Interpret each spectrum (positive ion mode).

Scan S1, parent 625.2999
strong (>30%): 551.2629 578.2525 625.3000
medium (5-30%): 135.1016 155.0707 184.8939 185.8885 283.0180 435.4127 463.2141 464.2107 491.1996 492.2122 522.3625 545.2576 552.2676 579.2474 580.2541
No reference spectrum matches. No formula scored well. Small ions: 155.0707 C8H11O3+, 135.1016 C6H15O3+. Elutes at 9.5 min.

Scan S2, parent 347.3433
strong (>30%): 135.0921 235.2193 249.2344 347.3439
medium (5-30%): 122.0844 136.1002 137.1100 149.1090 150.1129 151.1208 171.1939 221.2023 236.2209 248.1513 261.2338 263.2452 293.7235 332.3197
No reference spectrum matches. No formula scored well. Small ions: 135.0921 C8H11N2+. Elutes at 9.9 min.

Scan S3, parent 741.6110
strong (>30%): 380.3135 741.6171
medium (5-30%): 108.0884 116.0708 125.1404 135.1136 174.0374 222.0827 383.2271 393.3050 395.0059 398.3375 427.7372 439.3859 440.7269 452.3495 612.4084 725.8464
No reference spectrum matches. No formula scored well. Small ions: 116.0708 C5H10NO2+. Elutes at 8.8 min.

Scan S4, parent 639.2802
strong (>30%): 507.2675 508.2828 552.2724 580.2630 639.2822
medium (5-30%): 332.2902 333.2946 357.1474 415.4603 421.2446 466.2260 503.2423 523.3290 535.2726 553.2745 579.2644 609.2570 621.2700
Ion formula probably C36H39N4O7+. Elutes at 8.5 min.

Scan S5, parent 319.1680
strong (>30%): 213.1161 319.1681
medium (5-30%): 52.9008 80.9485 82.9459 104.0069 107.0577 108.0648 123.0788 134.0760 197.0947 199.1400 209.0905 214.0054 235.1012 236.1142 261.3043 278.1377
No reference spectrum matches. No formula scored well. Small ions: 108.0648 C3H10NO3+. Elutes at 12.6 min.

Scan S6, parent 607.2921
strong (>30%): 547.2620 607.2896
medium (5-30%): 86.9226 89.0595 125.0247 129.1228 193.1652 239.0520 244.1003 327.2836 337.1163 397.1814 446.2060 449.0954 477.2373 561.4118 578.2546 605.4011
Ion formula probably C36H39N4O5+. This scan alone may not settle the call. Elutes at 8.8 min.
Peaks:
- m/z 607.2896 C36H39N4O5+ (precursor)
- m/z 578.2546 C34H34N4O5+•
- m/z 547.2620 C35H35N2O4+ (CH4N2O lost)
- m/z 477.2373 C28H33N2O5+
- m/z 446.2060 C26H28N3O4+
- m/z 397.1814 C27H25O3+
- m/z 244.1003 C17H12N2+•
- m/z 193.1652 C7H21N4O2+

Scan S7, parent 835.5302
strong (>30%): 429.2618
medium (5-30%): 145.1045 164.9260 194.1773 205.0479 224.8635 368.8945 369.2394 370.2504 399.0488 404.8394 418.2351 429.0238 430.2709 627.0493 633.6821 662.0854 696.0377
Ion formula probably C48H76NaO10+. This spectrum alone may not be enough to confirm it. Elutes at 6.1 min.

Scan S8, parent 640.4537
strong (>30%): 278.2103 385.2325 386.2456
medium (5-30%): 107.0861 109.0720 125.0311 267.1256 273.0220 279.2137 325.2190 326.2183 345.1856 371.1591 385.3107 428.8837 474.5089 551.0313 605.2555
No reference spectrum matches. No formula scored well. Small ions: 107.0861 C8H11+. Elutes at 5.7 min.

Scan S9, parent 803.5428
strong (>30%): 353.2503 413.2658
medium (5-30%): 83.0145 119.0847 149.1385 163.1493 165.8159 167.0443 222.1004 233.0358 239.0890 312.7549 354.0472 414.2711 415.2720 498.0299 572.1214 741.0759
Ion formula probably C48H76NaO8+. Elutes at 8.0 min.

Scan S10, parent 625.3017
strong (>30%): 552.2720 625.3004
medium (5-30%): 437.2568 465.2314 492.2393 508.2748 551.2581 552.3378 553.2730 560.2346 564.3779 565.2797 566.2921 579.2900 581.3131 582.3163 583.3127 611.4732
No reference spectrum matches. No formula scored well. Neutral losses: CO2 to 581.3131, C2H4O2 to 565.2797. Elutes at 7.1 min.

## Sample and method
Source given for the study: Porites
Acquired on: maXis
Method: maXis QTOF
Study: Coral Interface Metabolomics
Accession: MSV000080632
